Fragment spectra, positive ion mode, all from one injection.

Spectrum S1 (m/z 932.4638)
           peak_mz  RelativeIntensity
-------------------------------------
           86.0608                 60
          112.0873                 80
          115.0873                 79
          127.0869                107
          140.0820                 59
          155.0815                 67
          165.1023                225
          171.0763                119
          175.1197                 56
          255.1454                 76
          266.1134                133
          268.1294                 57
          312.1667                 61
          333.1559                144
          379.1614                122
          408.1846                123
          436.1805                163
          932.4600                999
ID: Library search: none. No confident formula. By mass alone: 171.0763 C7H11N2O3+, 140.0820 C6H10N3O+, 127.0869 C6H11N2O+, 115.0873 C5H11N2O+, 86.0608 C4H8NO+. Elutes at 2.0 min.

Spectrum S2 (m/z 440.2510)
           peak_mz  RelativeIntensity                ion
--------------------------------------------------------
           86.0970                300          C5H12N+
          116.0709                242        C5H10NO2+
          127.0868                796        C6H11N2O+
          155.0816                999       C7H11N2O2+
          173.0922                441       C7H13N2O3+
          183.1493                142       C10H19N2O+
          211.1444                 21
          212.1030                 82       C9H14N3O3+
          222.1602                 40
          240.1707                158      C12H22N3O2+
          250.1550                153      C13H20N3O2+
          268.1656                245      C13H22N3O3+
          286.1761                 27
          297.1921                133      C14H25N4O3+
          325.1871                259      C15H25N4O4+
          383.2290                 25
          422.2405                 18
          440.2505                254 C20H34N5O6+ precursor
ID: [M+H]+ of C20H33N5O6; a weak lead is CC(C)CC(NC(=O)C1CCCN1C(=O)CN)C(=O)NCC(=O)N1CCCC1C(=O)O or something close to it. Likely class: Polypeptides. Elutes at 2.1 min.
Possible structures for C20H33N5O6 [M+H]+ (probability): CC(C)CC(NC(=O)C1CCCN1C(=O)CN)C(=O)NCC(=O)N1CCCC1C(=O)O 56% | CCC(C)C(NC(=O)C1CCCN1C(=O)CN)C(=O)NCC(=O)N1CCCC1C(=O)O 14% | not listed 30%

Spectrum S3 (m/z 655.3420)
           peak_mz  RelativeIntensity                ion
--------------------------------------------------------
           86.0606                158          C4H8NO+
           86.0970                 96          C5H12N+
          127.0868                278        C6H11N2O+
          143.0817                 47       C6H11N2O2+
          143.1180                155        C7H15N2O+
          155.0816                284       C7H11N2O2+
          171.0765                168       C7H11N2O3+
          171.1128                 62       C8H15N2O2+
          172.1081                 86       C7H14N3O2+
          226.1188                 46      C10H16N3O3+
          260.1242                579      C10H18N3O5+
          268.1293                 70      C12H18N3O4+
          283.1401                 77
          357.1770                999
          368.2297                100
          414.1985                257      C17H28N5O7+
          485.2358                188      C20H33N6O8+
          655.3416                216 C28H47N8O10+ precursor
ID: Best ion formula, uncertain: C28H47N8O10+. Elutes at 2.1 min.

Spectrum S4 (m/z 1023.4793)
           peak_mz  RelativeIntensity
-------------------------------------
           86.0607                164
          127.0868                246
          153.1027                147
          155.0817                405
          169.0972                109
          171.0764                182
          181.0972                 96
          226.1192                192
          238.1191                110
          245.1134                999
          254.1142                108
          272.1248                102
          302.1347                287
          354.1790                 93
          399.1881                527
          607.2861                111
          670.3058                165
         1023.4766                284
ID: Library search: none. No confident formula. By mass alone: 171.0764 C7H11N2O3+, 155.0817 C7H11N2O2+, 153.1027 C8H13N2O+, 127.0868 C6H11N2O+, 86.0607 C4H8NO+. Elutes at 1.9 min.

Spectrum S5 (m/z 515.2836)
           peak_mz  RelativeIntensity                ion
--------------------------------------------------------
           86.0606                125          C4H8NO+
           86.0970                129          C5H12N+
          101.0714                 64         C4H9N2O+
          127.0868                403        C6H11N2O+
          155.0816                472       C7H11N2O2+
          157.0972                 85       C7H13N2O2+
          183.1493                 67       C10H19N2O+
          189.0871                384       C7H13N2O4+
          214.1187                134       C9H16N3O3+
          215.1392                605      C10H19N2O3+
          229.1548                999      C11H21N2O3+
          269.1247                102
          272.1606                262      C12H22N3O4+
          286.1762                209      C13H24N3O4+
          299.2077                 98      C14H27N4O3+
          387.2239                102      C17H31N4O6+
          497.2724                 68 C22H37N6O7+ loss of H2O
          515.2840                104 C22H39N6O8+ precursor
ID: Ion C22H39N6O8+, likely [M+H]+ of C22H38N6O8; structure open. This scan alone may not settle the call. Elutes at 2.0 min.

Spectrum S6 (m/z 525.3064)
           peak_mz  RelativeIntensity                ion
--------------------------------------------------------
           86.0606                116          C4H8NO+
           86.0970                 51          C5H12N+
          127.0868                572        C6H11N2O+
          155.0816                999       C7H11N2O2+
          167.0816                 89       C8H11N2O2+
          169.1337                985        C9H17N2O+
          171.0765                 56       C7H11N2O3+
          175.1079                 90       C7H15N2O3+
          197.1286                350      C10H17N2O2+
          226.1551                250      C11H20N3O2+
          254.1499                591      C12H20N3O3+
          272.1605                376      C12H22N3O4+
          329.1821                515      C14H25N4O5+
          335.2080                 60
          422.2764                 77      C21H36N5O4+
          438.2350                108 C20H32N5O6+ loss of C4H9NO
          450.2711                137 C22H36N5O5+ loss of C2H5NO2
          525.3036                844 C24H41N6O7+ precursor
ID: Ion C24H41N6O7+, likely [M+H]+ of C24H40N6O7; structure open. Likely class: Polypeptides. This scan alone may not settle the call. Elutes at 2.0 min.
Possible structures for C24H40N6O7 [M+H]+ (probability): CC(C)C(NC(=O)C1CCCN1)C(=O)NCC(=O)N1CCCC1C(=O)NC(C(=O)NCC(=O)O)C(C)C (in silico) 17% | not listed 83%

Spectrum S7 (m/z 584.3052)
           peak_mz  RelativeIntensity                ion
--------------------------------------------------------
           86.0606                142          C4H8NO+
           86.0969                 23
          127.0867                 63        C6H11N2O+
          141.1023                119        C7H13N2O+
          143.0815                 74       C6H11N2O2+
          143.1180                 52        C7H15N2O+
          147.0762                 23
          155.0815                100       C7H11N2O2+
          169.0972                234       C8H13N2O2+
          171.0764                292       C7H11N2O3+
          226.1185                 68      C10H16N3O3+
          244.1292                554      C10H18N3O4+
          268.1291                121      C12H18N3O4+
          301.1505                 92
          311.1712                103
          339.1662                182
          414.1989                999      C17H28N5O7+
          584.3038                 23 C25H42N7O9+ precursor
ID: Best ion formula, uncertain: C25H42N7O9+. Elutes at 1.9 min.

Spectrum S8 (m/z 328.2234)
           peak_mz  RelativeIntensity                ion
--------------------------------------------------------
           86.0971                172          C5H12N+
           98.0605                 14
          116.0710                 87        C5H10NO2+
          126.0553                 13
          132.1020                 14
          143.1181                 19
          169.1337                132        C9H17N2O+
          183.1494                487       C10H19N2O+
          185.1650                 61       C10H21N2O+
          197.1286                137      C10H17N2O2+
          211.1443                194      C11H19N2O2+
          213.1599                 19
          215.1396                 10
          229.1549                999 C11H21N2O3+ loss of C5H9NO
          231.1705                 43 C11H23N2O3+ loss of C5H7NO
          328.2234                220 C16H30N3O4+ precursor
ID: Ion C16H30N3O4+, likely [M+H]+ of C16H29N3O4; structure open. Likely class: Carboxylic acids and derivatives. Elutes at 2.1 min.
Possible structures for C16H29N3O4 [M+H]+ (probability): Val-Leu-Pro, CC(C)CC(NC(=O)C(N)C(C)C)C(=O)N1CCCC1C(=O)O 30% | Val-Ile-Pro, CCC(C)C(NC(=O)C(N)C(C)C)C(=O)N1CCCC1C(=O)O 11% | Diprotin B, CC(C)CC(NC(=O)C1CCCN1C(=O)C(N)C(C)C)C(=O)O 6% | Leu-Val-Pro, CC(C)CC(N)C(=O)NC(C(=O)N1CCCC1C(=O)O)C(C)C 3% | CCC(C)C(NC(=O)C1CCCN1C(=O)C(N)C(C)C)C(=O)O 3% | not listed 47%

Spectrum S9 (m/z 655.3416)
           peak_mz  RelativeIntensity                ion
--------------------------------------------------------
           86.0606                157          C4H8NO+
           86.0970                 87          C5H12N+
          127.0868                274        C6H11N2O+
          143.1180                151        C7H15N2O+
          155.0816                271       C7H11N2O2+
          171.0765                161       C7H11N2O3+
          171.1128                 65       C8H15N2O2+
          172.1081                 79       C7H14N3O2+
          226.1189                 51      C10H16N3O3+
          260.1242                575      C10H18N3O5+
          268.1292                 65      C12H18N3O4+
          283.1401                 79
          357.1770                999
          368.2298                 93
          396.2253                 51
          414.1985                231      C17H28N5O7+
          485.2359                181      C20H33N6O8+
          655.3416                197 C28H47N8O10+ precursor
ID: Best ion formula, uncertain: C28H47N8O10+. Elutes at 2.2 min.

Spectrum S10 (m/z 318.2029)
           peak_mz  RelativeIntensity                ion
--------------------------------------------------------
           86.0606                 17
           86.0970                167          C5H12N+
           87.0559                 88         C3H7N2O+
          114.0917                 79         C6H12NO+
          118.0866                 15
          132.1020                 44        C6H14NO2+
          159.1129                999       C7H15N2O2+
          173.1286                199       C8H17N2O2+
          187.1078                242       C8H15N2O3+
          201.1235                 65       C9H17N2O3+
          205.1183                 34
          231.1703                 17
ID: Ion C14H28N3O5+, likely [M+H]+ of C14H27N3O5; structure open. Likely class: Carboxylic acids and derivatives. Elutes at 2.0 min.
Possible structures for C14H27N3O5 [M+H]+ (probability): Ser-Val-Leu, CC(C)CC(NC(=O)C(NC(=O)C(N)CO)C(C)C)C(=O)O 25% | Ser-Val-Ile, CCC(C)C(NC(=O)C(NC(=O)C(N)CO)C(C)C)C(=O)O 12% | not listed 63%

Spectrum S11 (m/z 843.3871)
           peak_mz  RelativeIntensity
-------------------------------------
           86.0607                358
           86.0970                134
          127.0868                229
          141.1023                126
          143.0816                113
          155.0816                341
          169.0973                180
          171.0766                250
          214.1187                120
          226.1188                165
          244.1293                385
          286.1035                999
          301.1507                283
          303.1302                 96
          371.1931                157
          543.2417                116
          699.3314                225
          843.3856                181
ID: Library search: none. No confident formula. By mass alone: 171.0766 C7H11N2O3+, 169.0973 C8H13N2O2+, 155.0816 C7H11N2O2+, 143.0816 C6H11N2O2+, 141.1023 C7H13N2O+, 127.0868 C6H11N2O+, 86.0970 C5H12N+, 86.0607 C4H8NO+. Elutes at 2.0 min.

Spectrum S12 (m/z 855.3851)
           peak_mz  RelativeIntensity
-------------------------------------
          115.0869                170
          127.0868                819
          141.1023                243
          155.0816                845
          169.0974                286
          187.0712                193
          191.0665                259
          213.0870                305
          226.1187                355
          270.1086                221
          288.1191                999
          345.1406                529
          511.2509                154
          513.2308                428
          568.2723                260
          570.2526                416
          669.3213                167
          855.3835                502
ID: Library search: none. No confident formula. By mass alone: 169.0974 C8H13N2O2+, 155.0816 C7H11N2O2+, 141.1023 C7H13N2O+, 127.0868 C6H11N2O+, 115.0869 C5H11N2O+. Elutes at 1.9 min.

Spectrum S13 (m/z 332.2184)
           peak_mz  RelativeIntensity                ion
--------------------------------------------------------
           86.0970                999          C5H12N+
          101.0714                 11
          118.0866                100        C5H12NO2+
          125.1076                 28
          142.1227                286         C8H16NO+
          152.1071                 56         C9H14NO+
          155.1180                 18
          169.1336                 37
          173.1286                132       C8H17N2O2+
          183.1129                 32
          187.1442                528       C9H19N2O2+
          197.1285                 48      C10H17N2O2+
          201.1234                 95       C9H17N2O3+
          215.1391                495      C10H19N2O3+
          219.1340                535       C9H19N2O4+
          229.1183                 32
          314.2079                 52 C15H28N3O4+ loss of H2O
          332.2207                 24 C15H30N3O5+ precursor
ID: [M+H]+ of C15H29N3O5; a weak lead is Ile-Thr-Val, CCC(C)C(N)C(=O)NC(C(=O)NC(C(=O)O)C(C)C)C(C)O or something close to it. Likely class: Polypeptides. Elutes at 2.0 min.
Possible structures for C15H29N3O5 [M+H]+ (probability): Ile-Thr-Val, CCC(C)C(N)C(=O)NC(C(=O)NC(C(=O)O)C(C)C)C(C)O 41% | Leu-Thr-Val, CC(C)CC(N)C(=O)NC(C(=O)NC(C(=O)O)C(C)C)C(C)O 7% | not listed 52%

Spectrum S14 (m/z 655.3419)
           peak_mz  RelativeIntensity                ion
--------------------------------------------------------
           86.0607                153          C4H8NO+
           86.0970                 91          C5H12N+
          127.0868                271        C6H11N2O+
          143.1180                141        C7H15N2O+
          155.0816                274       C7H11N2O2+
          171.0766                165       C7H11N2O3+
          171.1129                 66       C8H15N2O2+
          172.1082                 77       C7H14N3O2+
          226.1184                 50      C10H16N3O3+
          260.1243                561      C10H18N3O5+
          268.1293                 57      C12H18N3O4+
          283.1401                 79
          357.1771                999
          368.2297                 90
          396.2298                 47      C23H30N3O3+
          414.1986                235      C17H28N5O7+
          485.2360                173      C20H33N6O8+
          655.3420                227 C28H47N8O10+ precursor
ID: Best ion formula, uncertain: C28H47N8O10+. Elutes at 2.0 min.

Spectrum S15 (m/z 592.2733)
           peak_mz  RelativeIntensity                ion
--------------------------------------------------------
           86.0606                347          C4H8NO+
          115.0869                 59        C5H11N2O+
          120.0811                136          C8H10N+
          143.0816                371       C6H11N2O2+
          147.0765                101       C5H11N2O3+
          171.0765                928       C7H11N2O3+
          177.1024                119       C10H13N2O+
          188.1034                118       C7H14N3O3+
          214.1188                133       C9H16N3O3+
          218.1137                 54       C8H16N3O4+
          242.1136                988      C10H16N3O4+
          285.1557                187
          313.1508                369
          388.1829                999      C15H26N5O7+
          418.2086                112
          446.2036                107      C21H28N5O6+
          489.2466                 63      C23H33N6O6+
          517.2413                 98 C24H33N6O7+ loss of C2H5NO2
ID: Ion C26H38N7O9+, likely [M+H]+ of C26H37N7O9; structure open. Elutes at 2.0 min.
Possible structures for C26H37N7O9 [M+H]+ (probability): CC(NC(=O)CNC(=O)C1CC(O)CN1C(=O)C(Cc1ccccc1)NC(=O)CN)C(=O)NC(C)C(=O)NCC(=O)O (in silico) 15% | not listed 85%

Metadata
Mass spectrometer: Q Exactive
This injection: medium: iron-free medium; method: native ESI with post-column iron addition; run type: medium control; extract: PPL SPE, not acidified
Data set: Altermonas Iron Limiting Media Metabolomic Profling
